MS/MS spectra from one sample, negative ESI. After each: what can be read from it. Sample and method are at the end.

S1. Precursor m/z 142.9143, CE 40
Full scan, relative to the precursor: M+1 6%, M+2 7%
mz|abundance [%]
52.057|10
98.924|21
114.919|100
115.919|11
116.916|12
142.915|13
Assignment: Likely inorganic or metal-containing ion. RT = 3.8 min

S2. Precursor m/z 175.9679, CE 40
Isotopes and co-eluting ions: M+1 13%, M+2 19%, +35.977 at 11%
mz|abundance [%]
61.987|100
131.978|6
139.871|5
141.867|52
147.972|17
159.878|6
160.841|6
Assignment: Likely inorganic or metal-containing ion. RT = 3.8 min

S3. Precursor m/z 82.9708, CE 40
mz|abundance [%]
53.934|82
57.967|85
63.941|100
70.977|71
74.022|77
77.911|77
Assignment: Likely inorganic or metal-containing ion. RT = 3.8 min

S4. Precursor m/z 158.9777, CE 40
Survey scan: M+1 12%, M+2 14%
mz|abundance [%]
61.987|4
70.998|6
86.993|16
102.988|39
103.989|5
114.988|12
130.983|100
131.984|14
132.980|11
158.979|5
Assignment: Mass differences fit CO to 130.983, CO2 to 114.988. RT = 3.8 min

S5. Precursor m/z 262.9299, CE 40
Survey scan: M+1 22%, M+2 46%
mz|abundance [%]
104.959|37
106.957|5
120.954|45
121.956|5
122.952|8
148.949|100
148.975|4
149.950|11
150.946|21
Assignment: Likely inorganic or metal-containing ion. RT = 3.8 min

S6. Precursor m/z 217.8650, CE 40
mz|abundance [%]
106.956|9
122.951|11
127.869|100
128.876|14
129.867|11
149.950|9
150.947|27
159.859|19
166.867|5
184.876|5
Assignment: Likely inorganic or metal-containing ion. RT = 3.8 min

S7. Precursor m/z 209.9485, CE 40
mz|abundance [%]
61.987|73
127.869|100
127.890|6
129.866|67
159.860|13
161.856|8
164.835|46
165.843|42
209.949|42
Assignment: Likely inorganic or metal-containing ion. The spectrum may be mixed. RT = 3.8 min

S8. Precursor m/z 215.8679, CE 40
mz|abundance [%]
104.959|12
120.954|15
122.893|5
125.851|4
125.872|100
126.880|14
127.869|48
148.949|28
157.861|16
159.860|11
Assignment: Likely inorganic or metal-containing ion. RT = 3.8 min

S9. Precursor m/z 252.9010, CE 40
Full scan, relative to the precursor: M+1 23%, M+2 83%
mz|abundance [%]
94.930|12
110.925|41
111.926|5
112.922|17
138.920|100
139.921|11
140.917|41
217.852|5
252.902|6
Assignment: Likely inorganic or metal-containing ion. RT = 3.8 min

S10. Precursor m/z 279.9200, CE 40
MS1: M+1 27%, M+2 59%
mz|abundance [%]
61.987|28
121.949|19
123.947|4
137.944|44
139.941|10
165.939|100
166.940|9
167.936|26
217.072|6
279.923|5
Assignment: Likely inorganic or metal-containing ion. RT = 3.8 min

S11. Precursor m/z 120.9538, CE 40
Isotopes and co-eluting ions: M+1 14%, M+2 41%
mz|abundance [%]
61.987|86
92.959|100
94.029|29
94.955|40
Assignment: Likely inorganic or metal-containing ion. RT = 3.8 min

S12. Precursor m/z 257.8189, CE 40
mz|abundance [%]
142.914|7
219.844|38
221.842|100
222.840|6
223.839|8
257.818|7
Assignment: Likely inorganic or metal-containing ion. RT = 3.8 min

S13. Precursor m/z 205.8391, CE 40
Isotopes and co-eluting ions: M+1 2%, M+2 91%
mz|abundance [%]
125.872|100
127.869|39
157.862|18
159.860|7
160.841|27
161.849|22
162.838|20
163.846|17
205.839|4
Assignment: Likely inorganic or metal-containing ion. RT = 3.8 min

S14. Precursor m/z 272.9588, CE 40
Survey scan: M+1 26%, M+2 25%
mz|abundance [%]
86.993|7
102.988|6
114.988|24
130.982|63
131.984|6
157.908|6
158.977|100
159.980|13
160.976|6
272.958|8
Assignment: Likely inorganic or metal-containing ion. RT = 3.8 min

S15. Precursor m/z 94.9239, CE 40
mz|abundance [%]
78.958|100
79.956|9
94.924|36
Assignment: Likely inorganic or metal-containing ion. This scan alone may not settle the call. RT = 3.8 min

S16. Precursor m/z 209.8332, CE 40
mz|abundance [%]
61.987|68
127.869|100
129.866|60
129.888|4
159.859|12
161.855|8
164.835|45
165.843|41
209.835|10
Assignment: Likely inorganic or metal-containing ion. RT = 3.8 min

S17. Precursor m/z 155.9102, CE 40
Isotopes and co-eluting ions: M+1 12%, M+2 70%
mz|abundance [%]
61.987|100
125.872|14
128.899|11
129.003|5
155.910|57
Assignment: Likely inorganic or metal-containing ion. RT = 3.8 min

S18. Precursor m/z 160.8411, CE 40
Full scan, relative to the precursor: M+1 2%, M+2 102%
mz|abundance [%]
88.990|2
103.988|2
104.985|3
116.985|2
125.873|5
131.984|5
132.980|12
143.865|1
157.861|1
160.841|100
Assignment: Likely inorganic or metal-containing ion. RT = 3.8 min

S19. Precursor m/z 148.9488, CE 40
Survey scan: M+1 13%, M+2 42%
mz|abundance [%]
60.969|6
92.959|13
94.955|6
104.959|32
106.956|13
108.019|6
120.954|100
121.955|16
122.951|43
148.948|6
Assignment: Likely inorganic or metal-containing ion. RT = 3.8 min

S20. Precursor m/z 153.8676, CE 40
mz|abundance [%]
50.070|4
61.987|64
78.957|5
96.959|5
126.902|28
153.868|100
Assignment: Likely inorganic or metal-containing ion. RT = 3.8 min

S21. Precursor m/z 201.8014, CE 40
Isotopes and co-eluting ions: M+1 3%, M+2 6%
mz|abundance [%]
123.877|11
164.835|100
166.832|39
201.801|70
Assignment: Likely inorganic or metal-containing ion. RT = 3.8 min

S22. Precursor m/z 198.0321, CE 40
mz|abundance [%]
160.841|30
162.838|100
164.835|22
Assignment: Likely inorganic or metal-containing ion. The spectrum may be mixed. RT = 3.8 min

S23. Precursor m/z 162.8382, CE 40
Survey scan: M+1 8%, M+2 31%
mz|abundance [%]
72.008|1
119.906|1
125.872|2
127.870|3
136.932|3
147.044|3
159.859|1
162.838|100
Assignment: Likely inorganic or metal-containing ion. RT = 3.8 min

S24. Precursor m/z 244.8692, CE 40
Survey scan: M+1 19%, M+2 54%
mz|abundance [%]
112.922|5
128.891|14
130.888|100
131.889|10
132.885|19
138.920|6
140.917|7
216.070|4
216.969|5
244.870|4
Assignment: Likely inorganic or metal-containing ion. RT = 3.8 min

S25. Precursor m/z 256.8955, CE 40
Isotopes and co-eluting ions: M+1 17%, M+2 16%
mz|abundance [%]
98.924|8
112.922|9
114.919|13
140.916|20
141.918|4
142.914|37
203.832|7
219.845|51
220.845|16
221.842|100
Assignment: Likely inorganic or metal-containing ion. RT = 3.8 min

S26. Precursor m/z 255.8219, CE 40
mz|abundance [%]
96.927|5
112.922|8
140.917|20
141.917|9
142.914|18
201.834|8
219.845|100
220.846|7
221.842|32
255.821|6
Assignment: Likely inorganic or metal-containing ion. RT = 3.8 min

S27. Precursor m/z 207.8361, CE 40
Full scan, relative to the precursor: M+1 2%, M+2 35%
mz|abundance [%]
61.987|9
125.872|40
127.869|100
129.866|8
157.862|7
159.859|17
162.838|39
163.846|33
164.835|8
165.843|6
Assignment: Likely inorganic or metal-containing ion. RT = 3.8 min

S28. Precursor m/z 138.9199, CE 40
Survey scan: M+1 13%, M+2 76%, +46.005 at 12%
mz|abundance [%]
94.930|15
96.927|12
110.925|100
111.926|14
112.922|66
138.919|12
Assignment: Likely inorganic or metal-containing ion. RT = 3.8 min

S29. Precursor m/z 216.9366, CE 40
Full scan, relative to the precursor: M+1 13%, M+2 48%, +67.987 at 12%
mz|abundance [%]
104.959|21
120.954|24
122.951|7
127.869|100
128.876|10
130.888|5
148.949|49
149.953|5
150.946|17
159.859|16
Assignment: Likely inorganic or metal-containing ion. RT = 3.8 min

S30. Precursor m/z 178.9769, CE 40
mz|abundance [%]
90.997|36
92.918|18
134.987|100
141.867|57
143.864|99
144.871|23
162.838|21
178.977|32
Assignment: Likely inorganic or metal-containing ion. RT = 3.8 min

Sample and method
Organism or sample type: Homo sapiens
MS platform: Thermo Q Exactive HF-X Orbitrap
Sample: material: gastric cancer cells; strain: SNU-668 Erastin-resistant; method: negative ion mode; genotype: non-targeting control shRNA; chromatography: Reversed phase; ACQUITY UPLC HSS T3 (100 x 2.1 mm, 1.8 µm); treatment: Control
Data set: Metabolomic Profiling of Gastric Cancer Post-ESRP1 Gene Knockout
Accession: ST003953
